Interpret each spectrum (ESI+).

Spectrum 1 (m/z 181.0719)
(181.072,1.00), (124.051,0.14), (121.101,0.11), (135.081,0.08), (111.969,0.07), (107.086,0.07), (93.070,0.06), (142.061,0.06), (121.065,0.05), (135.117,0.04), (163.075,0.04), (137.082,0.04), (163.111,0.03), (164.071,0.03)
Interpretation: C7H9N4O2+; most likely C7H8N4O2 as [M+H]+. No structure assigned. Eluted at 29 s.

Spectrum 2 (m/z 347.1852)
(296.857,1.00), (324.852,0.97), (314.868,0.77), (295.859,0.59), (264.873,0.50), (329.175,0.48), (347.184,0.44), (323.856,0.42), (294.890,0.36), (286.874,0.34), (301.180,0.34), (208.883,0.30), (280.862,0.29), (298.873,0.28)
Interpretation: Tentative composition C20H27O5+. Much of the strong signal is not assigned to this ion. Eluted at 31 s.

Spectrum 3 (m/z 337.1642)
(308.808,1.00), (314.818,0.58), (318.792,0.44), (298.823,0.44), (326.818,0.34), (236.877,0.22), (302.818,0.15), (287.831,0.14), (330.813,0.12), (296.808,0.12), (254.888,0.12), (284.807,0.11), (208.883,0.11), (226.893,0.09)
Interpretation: Tentative composition C18H25O6+. This ion alone may not settle the call. Much of the strong signal is not assigned to this ion. Eluted at 32 s.

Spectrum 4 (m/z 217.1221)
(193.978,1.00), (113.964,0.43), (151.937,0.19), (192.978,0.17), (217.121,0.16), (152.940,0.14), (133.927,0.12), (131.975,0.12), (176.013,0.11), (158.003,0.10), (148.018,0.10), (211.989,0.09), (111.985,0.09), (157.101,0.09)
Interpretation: Ion formula C14H17O2+; adduct and structure open. This ion alone may not settle the call. Much of the strong signal is not assigned to this ion. Eluted at 33 s.

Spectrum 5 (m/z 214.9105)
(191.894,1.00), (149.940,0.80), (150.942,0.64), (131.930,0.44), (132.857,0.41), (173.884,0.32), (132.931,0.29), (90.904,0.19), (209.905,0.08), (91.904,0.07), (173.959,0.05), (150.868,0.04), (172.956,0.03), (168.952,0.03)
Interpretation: Likely inorganic or metal-containing ion. Eluted at 37 s.

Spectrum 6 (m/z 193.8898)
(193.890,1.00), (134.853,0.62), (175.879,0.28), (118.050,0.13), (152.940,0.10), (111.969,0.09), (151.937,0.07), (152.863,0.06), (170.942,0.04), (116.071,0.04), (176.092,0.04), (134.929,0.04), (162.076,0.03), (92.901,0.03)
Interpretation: Likely inorganic or metal-containing ion. Eluted at 38 s.

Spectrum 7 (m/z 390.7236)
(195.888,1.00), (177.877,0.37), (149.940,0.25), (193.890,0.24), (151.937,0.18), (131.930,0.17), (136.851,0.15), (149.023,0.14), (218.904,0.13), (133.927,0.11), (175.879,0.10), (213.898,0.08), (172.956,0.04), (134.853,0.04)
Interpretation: Likely inorganic or metal-containing ion. Eluted at 38 s.

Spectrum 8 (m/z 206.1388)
(206.139,1.00) "precursor", (174.112,0.54) "C8H16NO3+", (88.076,0.33) "C4H10NO+", (128.951,0.18), (116.071,0.18) "C5H10NO2+", (188.128,0.16) "C9H18NO3+", (132.102,0.16) "C6H14NO2+", (156.102,0.15) "C8H14NO2+", (150.942,0.13), (149.940,0.12), (112.076,0.09) "C6H10NO+", (98.097,0.09) "C6H12N+", (126.091,0.09) "C7H12NO+", (100.076,0.09) "C5H10NO+"
Interpretation: C9H20NO4+; most likely C9H19NO4 as [M+H]+. No structure assigned. Eluted at 39 s.
Chance of each structure for C9H19NO4 [M+H]+: 4-(dimethylamino)-2-methoxy-6-methyloxane-3,5-diol, COC1OC(C)C(O)C(N(C)C)C1O (0.17) | none of these (0.83)

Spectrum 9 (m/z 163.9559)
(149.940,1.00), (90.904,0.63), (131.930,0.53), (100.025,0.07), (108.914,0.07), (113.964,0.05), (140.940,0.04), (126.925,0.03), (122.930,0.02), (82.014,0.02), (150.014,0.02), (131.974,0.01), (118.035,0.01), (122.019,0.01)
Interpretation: Likely inorganic or metal-containing ion. Eluted at 41 s.

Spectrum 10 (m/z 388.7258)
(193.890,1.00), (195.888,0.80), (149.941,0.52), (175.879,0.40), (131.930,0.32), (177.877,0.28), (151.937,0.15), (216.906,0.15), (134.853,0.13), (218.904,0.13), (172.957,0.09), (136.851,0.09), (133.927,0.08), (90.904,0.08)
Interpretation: Likely inorganic or metal-containing ion. Eluted at 44 s.

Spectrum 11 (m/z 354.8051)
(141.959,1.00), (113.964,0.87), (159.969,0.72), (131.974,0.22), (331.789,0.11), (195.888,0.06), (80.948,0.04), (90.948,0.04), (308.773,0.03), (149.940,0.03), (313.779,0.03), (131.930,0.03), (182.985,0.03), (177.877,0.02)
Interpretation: Likely inorganic or metal-containing ion. Eluted at 45 s.

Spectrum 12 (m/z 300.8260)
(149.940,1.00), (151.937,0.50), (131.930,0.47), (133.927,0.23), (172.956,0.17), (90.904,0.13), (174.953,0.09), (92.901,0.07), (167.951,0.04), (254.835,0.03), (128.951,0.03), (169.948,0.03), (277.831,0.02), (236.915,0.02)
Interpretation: Likely inorganic or metal-containing ion. Eluted at 45 s.

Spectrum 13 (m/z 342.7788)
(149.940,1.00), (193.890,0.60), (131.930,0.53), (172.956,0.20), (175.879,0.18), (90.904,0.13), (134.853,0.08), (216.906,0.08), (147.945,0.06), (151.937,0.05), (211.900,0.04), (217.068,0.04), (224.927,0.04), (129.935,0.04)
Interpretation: Likely inorganic or metal-containing ion. Eluted at 45 s.

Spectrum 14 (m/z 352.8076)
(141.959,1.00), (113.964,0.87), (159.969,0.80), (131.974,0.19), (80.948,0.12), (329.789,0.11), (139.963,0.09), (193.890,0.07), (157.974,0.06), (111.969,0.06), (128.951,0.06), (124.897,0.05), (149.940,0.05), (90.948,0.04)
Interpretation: Likely inorganic or metal-containing ion. Eluted at 46 s.

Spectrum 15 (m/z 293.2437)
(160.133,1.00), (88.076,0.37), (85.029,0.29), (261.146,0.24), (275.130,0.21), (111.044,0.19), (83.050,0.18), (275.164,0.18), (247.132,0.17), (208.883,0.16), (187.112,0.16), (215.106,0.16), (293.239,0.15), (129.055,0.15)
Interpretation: Low-mass fragments fit 160.133 C8H18NO2+. No confident formula. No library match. Eluted at 50 s.

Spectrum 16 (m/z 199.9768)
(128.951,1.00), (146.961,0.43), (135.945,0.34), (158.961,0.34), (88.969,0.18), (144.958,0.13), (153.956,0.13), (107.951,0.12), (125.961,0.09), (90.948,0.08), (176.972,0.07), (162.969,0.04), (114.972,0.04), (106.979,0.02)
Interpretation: Likely inorganic or metal-containing ion. Eluted at 53 s.

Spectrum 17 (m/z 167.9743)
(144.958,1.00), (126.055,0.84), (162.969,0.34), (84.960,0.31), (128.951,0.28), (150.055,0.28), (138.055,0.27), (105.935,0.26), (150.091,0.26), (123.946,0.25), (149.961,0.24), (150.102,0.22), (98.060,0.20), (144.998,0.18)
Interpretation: No confident formula. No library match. Eluted at 54 s.

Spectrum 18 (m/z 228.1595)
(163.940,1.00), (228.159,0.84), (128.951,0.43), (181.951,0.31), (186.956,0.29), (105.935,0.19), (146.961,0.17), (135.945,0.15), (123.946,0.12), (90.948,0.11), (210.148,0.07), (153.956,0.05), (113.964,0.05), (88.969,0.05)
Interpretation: Tentative composition C12H22NO3+. This spectrum alone may not be enough to confirm it. Much of the strong signal is not assigned to this ion. Eluted at 62 s.

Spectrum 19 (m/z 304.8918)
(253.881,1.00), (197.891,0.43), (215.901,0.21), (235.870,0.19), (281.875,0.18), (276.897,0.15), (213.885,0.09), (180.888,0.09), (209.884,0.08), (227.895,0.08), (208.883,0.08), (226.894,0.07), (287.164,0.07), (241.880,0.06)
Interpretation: Likely inorganic or metal-containing ion. Eluted at 70 s.

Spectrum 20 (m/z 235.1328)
(217.121,1.00), (189.127,0.96) "C13H17O+", (113.964,0.96), (175.112,0.84), (161.096,0.72), (147.117,0.67) "C11H15+", (119.086,0.61) "C9H11+", (105.070,0.56) "C8H9+", (161.132,0.53) "C12H17+", (107.086,0.51) "C8H11+", (133.101,0.50), (189.089,0.49), (217.086,0.46), (217.158,0.46)
Interpretation: C14H19O3+; most likely C14H18O3 as [M+H]+. No structure assigned. Eluted at 75 s.

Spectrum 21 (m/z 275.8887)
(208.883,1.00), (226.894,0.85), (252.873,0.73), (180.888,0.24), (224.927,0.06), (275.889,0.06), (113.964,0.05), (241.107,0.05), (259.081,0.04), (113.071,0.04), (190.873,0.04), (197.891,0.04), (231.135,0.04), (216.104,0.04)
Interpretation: Likely inorganic or metal-containing ion. Eluted at 78 s.

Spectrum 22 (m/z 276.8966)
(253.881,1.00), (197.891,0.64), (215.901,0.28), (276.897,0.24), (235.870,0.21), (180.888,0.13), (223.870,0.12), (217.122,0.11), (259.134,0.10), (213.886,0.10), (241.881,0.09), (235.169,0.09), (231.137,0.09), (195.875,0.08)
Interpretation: Likely inorganic or metal-containing ion. Eluted at 80 s.

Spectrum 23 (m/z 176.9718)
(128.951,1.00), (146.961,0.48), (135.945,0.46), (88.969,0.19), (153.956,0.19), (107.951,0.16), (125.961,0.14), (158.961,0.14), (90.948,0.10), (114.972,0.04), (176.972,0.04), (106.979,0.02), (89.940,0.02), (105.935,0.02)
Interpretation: Likely inorganic or metal-containing ion. Eluted at 82 s.

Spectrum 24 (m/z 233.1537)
(233.154,1.00) "precursor", (159.117,0.62), (173.096,0.60), (215.108,0.48), (187.112,0.47), (147.080,0.45) "C10H11O+", (215.088,0.44), (187.148,0.44) "C14H19+", (145.101,0.43), (121.065,0.36) "C8H9O+", (131.086,0.35) "C10H11+", (215.141,0.35), (159.081,0.34) "C11H11O+", (155.070,0.34)
Interpretation: C15H21O2+; most likely C15H20O2 as [M+H]+. No structure assigned. Eluted at 91 s.
Chance of each structure for C15H20O2 [M+H]+: C=C1C(=O)OC2CC3(C)CCCC(=C)C3CC12 (0.45) | none of these (0.55)

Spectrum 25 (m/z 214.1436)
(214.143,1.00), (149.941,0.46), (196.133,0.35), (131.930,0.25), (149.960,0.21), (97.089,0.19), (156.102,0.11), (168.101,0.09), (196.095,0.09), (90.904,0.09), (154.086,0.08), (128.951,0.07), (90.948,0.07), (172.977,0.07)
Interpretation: Tentative composition C11H20NO3+. Eluted at 98 s.

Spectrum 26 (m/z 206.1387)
(76.076,1.00) "C3H10NO+", (206.137,0.83) "precursor", (188.129,0.41), (102.055,0.28) "C4H8NO2+", (174.113,0.28) "C8H16NO3+", (170.118,0.17) "C9H16NO2+", (164.943,0.15), (110.060,0.15) "C6H8NO+", (153.091,0.14) "C9H13O2+", (142.086,0.13) "C7H12NO2+", (146.060,0.12), (171.102,0.12) "C9H15O3+", (85.066,0.12) "C5H9O+", (188.070,0.12)
Interpretation: [M+H]+ of C9H19NO4; best candidate, uncertain: Dexpanthenol, CC(C)(CO)C(O)C(=O)NCCCO. Eluted at 111 s.
Chance of each structure for C9H19NO4 [M+H]+: Dexpanthenol, CC(C)(CO)C(O)C(=O)NCCCO (0.56) | none of these (0.44)

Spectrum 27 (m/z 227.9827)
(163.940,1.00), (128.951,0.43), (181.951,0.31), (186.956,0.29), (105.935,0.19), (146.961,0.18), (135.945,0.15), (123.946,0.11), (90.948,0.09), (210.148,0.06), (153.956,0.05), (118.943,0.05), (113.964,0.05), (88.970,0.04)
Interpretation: Likely inorganic or metal-containing ion. Eluted at 117 s.

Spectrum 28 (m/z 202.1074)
(128.951,1.00), (84.045,0.98) "C4H6NO+", (128.071,0.85) "C6H10NO2+", (202.107,0.73) "precursor", (125.060,0.67) "C7H9O2+", (130.086,0.56) "C6H12NO2+", (111.044,0.51) "C6H7O2+", (110.060,0.50) "C6H8NO+", (142.086,0.49) "C7H12NO2+", (126.055,0.47) "C6H8NO2+", (170.081,0.45) "C8H12NO3+", (83.050,0.43) "C5H7O+", (146.961,0.36), (75.045,0.33) "C3H7O2+"
Interpretation: Ion formula C9H16NO4+; adduct and structure open. Eluted at 151 s.

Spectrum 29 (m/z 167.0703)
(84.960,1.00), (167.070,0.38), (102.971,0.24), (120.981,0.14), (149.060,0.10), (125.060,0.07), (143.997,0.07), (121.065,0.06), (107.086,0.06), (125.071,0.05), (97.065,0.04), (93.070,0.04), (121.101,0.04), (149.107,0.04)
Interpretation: C9H11O3+; most likely C9H10O3 as [M+H]+. No structure assigned. Much of the strong signal is not assigned to this ion. Eluted at 155 s.

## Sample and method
Source given for the study: environmental samples
MS platform: Q Exactive
Study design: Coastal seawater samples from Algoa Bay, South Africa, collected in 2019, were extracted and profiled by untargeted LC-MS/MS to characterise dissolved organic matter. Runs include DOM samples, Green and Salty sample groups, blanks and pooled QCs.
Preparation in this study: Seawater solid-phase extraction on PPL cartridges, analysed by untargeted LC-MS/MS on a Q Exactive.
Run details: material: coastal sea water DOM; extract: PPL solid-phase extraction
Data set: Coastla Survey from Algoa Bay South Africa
